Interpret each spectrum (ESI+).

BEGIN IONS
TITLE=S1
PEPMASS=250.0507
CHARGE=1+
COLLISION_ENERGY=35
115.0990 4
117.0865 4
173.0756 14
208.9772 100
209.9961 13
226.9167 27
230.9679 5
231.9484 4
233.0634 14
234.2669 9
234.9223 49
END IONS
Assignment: Likely inorganic or metal-containing ion. This scan alone may not settle the call. Retention time: 13.1 min.

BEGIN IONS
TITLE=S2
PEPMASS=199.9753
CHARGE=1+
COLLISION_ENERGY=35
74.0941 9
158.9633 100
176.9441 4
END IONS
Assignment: Likely inorganic or metal-containing ion. Retention time: 13.0 min.

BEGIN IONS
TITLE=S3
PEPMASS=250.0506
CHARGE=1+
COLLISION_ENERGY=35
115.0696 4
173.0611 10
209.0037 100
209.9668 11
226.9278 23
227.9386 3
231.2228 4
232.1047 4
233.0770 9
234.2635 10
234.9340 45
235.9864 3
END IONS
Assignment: Likely inorganic or metal-containing ion. This scan alone may not settle the call. Retention time: 13.2 min.

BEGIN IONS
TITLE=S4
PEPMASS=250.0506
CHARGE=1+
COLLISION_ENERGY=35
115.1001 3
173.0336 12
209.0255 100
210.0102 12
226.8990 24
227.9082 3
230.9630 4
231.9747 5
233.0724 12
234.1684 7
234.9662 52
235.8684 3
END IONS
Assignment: Likely inorganic or metal-containing ion. This scan alone may not settle the call. Retention time: 12.9 min.

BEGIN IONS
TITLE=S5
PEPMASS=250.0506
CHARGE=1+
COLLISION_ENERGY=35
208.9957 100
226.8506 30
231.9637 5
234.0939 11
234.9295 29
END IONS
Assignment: Likely inorganic or metal-containing ion. This scan alone may not settle the call. Retention time: 13.2 min.

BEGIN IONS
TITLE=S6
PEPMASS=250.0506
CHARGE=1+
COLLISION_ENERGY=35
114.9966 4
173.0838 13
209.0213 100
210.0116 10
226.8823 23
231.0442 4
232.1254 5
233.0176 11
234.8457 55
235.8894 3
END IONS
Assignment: Likely inorganic or metal-containing ion. This scan alone may not settle the call. Retention time: 13.0 min.

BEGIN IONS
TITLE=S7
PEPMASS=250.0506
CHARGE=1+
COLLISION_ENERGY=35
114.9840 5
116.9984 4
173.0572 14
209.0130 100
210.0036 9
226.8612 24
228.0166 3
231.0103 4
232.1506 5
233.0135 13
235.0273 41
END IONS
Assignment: Likely inorganic or metal-containing ion. This scan alone may not settle the call. Retention time: 13.1 min.

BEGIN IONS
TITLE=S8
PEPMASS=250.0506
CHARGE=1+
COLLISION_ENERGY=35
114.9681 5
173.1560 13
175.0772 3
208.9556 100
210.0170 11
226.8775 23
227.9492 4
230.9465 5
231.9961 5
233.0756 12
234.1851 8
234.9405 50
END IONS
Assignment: Likely inorganic or metal-containing ion. This scan alone may not settle the call. Retention time: 13.1 min.

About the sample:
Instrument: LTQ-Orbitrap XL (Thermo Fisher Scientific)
Run details: a blank or control run
Study: Physcomitrella patens metabolite analysis using stable isotopes
Accession: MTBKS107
